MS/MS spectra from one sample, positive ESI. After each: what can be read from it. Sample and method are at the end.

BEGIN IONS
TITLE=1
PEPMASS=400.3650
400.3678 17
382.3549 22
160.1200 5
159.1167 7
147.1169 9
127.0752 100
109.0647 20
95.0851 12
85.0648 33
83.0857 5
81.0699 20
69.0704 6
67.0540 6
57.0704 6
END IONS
Best ion formula, uncertain: C28H47O+. What was isolated is the M+1 isotope of that ion. It comes off at 8.9 min.

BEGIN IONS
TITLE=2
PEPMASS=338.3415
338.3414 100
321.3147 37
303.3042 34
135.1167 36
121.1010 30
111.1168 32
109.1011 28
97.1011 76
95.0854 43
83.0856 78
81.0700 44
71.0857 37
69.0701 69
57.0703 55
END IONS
Ion C22H44NO+, likely [M+H]+ of C22H43NO; structure open. Class: Fatty Acyls. It comes off at 9.1 min.

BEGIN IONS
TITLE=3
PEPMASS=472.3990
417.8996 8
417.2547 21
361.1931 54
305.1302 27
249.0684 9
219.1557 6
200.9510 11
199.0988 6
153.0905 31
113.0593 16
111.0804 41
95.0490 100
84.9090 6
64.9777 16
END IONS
Fragments with one fitting formula: 113.0593 C6H9O2+, 111.0804 C7H11O+, 95.0490 C6H7O+. It comes off at 9.1 min.

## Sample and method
Acquired on: Q Exactive
Method: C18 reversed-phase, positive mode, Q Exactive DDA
Run type: blank
Title: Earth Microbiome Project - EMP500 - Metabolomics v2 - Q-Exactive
